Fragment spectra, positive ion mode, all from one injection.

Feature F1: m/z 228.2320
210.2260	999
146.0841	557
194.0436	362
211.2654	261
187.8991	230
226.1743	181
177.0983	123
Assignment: Best ion formula, uncertain: C14H30NO+. Some main peaks are unassigned, so the spectrum may be mixed. It comes off at 20.4 min.

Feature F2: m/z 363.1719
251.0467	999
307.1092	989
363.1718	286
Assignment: Ion C20H28O4P+, likely [M+H]+ of C20H27O4P; structure open. Class: Organic phosphoric acids and derivatives. It comes off at 20.4 min.
Possible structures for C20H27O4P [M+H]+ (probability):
bis(4-tert-butylphenyl) hydrogen phosphate, CC(C)(C)c1ccc(OP(=O)(O)Oc2ccc(C(C)(C)C)cc2)cc1, p=0.28
bis(2-tert-butylphenyl) hydrogen phosphate, CC(C)(C)c1ccccc1OP(=O)(O)Oc1ccccc1C(C)(C)C, p=0.08
not listed, p=0.64
Assigned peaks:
363.1718 precursor
307.1092 C16H20O4P+ (C4H8 lost)
251.0467 C12H12O4P+

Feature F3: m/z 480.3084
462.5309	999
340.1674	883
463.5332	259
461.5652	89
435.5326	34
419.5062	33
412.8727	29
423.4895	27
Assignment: Best ion formula, uncertain: C23H47NO7P+. This scan alone may not settle the call. Some main peaks are unassigned, so the spectrum may be mixed. It comes off at 20.5 min.

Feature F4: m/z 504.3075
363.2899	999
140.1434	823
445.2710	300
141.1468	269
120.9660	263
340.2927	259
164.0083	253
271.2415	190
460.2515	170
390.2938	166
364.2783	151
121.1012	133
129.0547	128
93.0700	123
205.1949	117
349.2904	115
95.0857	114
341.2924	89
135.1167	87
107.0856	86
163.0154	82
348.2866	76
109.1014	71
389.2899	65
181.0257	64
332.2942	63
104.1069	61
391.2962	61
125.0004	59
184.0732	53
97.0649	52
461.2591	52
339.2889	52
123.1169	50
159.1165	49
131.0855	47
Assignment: Best ion formula, uncertain: C25H47NO7P+. It comes off at 20.5 min.
Assigned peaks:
445.2710 C23H42O6P+ (C2H5NO lost)
363.2899 C23H39O3+
339.2889 C21H39O3+
332.2942 C22H38NO+
271.2415 C20H31+
205.1949 C15H25+
184.0732 C5H15NO4P+
181.0257 C5H10O5P+
163.0154 C5H8O4P+
159.1165 C12H15+
140.1434 C9H18N+
135.1167 C10H15+
131.0855 C10H11+
129.0547 C6H9O3+
125.0004 C2H6O4P+
123.1169 C9H15+
121.1012 C9H13+
109.1014 C8H13+
107.0856 C8H11+
104.1069 C5H14NO+
97.0649 C6H9O+
95.0857 C7H11+
93.0700 C7H9+

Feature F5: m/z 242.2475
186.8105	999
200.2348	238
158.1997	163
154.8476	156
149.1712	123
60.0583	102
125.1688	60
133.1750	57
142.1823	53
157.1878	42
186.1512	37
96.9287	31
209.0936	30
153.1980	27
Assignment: Best ion formula, uncertain: C15H32NO+. This scan alone may not settle the call. Some main peaks are unassigned, so the spectrum may be mixed. It comes off at 20.5 min.

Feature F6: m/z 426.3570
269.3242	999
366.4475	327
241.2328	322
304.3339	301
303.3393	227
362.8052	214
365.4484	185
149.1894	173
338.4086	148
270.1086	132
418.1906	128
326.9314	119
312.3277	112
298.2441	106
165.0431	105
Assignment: Best ion formula, uncertain: C25H48NO4+. This scan alone may not settle the call. Some main peaks are unassigned, so the spectrum may be mixed. It comes off at 20.6 min.

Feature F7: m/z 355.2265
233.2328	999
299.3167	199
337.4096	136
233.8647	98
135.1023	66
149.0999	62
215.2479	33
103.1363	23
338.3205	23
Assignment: Ion formula C23H31O3+; adduct and structure open. This scan alone may not settle the call. Some main peaks are unassigned, so the spectrum may be mixed. It comes off at 20.6 min.

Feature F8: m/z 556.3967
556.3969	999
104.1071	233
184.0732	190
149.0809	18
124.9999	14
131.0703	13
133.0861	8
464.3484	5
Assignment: Small ions: 104.1071 C5H14NO+. Possible markers: 104.1071 (choline). Formula candidates: C27H59NO8P+, score 0.28. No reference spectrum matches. It comes off at 20.6 min.

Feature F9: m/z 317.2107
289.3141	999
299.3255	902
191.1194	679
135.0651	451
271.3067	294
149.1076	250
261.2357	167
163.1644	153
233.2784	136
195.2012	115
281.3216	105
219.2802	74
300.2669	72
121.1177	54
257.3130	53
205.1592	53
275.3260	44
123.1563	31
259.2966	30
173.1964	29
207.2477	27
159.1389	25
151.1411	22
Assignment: Ion formula C20H29O3+; adduct and structure open. This scan alone may not settle the call. Some main peaks are unassigned, so the spectrum may be mixed. It comes off at 20.6 min.

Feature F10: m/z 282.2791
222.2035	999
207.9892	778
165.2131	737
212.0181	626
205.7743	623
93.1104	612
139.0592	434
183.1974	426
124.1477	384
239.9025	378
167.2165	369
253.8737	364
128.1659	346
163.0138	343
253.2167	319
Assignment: Best ion formula, uncertain: C18H36NO+. Some main peaks are unassigned, so the spectrum may be mixed. It comes off at 20.7 min.

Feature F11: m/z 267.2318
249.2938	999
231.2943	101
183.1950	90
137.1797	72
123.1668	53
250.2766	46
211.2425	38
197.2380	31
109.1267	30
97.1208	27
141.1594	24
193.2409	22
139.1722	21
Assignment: Ion formula C17H31O2+; adduct and structure open. This scan alone may not settle the call. Some main peaks are unassigned, so the spectrum may be mixed. It comes off at 20.7 min.

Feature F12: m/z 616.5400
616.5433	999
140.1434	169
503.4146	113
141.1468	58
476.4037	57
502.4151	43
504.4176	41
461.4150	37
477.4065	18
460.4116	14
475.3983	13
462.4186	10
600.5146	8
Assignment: Likely inorganic or metal-containing ion. This scan alone may not settle the call. It comes off at 20.7 min.

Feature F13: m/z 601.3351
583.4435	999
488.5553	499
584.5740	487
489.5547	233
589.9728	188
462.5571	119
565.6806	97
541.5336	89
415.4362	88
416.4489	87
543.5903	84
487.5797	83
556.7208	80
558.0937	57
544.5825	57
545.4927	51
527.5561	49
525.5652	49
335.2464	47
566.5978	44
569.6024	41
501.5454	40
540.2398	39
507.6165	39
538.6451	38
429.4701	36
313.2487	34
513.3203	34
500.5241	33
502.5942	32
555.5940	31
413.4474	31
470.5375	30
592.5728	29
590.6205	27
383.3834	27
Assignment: Best ion formula, uncertain: C27H54O12P+. This ion alone may not settle the call. Some main peaks are unassigned, so the spectrum may be mixed. It comes off at 20.8 min.

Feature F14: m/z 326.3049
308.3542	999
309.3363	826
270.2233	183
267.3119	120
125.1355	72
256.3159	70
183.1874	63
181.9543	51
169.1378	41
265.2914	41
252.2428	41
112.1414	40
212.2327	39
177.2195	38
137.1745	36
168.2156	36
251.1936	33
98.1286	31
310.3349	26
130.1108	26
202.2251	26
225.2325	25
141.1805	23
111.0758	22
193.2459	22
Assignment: Ion formula C20H40NO2+; adduct and structure open. Some main peaks are unassigned, so the spectrum may be mixed. It comes off at 20.8 min.

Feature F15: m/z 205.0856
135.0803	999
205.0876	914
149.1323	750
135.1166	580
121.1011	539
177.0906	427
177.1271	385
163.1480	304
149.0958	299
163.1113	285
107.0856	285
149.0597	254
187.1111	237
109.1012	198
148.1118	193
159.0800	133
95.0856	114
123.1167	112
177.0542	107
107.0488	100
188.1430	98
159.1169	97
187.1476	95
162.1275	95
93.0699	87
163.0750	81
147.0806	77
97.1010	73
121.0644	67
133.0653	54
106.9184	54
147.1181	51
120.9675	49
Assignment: Ion formula C12H13O3+; adduct and structure open. It comes off at 20.8 min.

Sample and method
Species: Homo sapiens
MS platform: LTQ Orbitrap Velos
Preparation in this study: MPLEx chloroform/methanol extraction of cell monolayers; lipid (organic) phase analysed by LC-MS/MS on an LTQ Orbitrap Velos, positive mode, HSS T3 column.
Sample metadata: method: lipidomics LC-MS/MS positive mode, HSS T3 column, LTQ Orbitrap Velos; treatment: icMERS-CoV infection; time: 24 h; material: primary human airway epithelial cells
Data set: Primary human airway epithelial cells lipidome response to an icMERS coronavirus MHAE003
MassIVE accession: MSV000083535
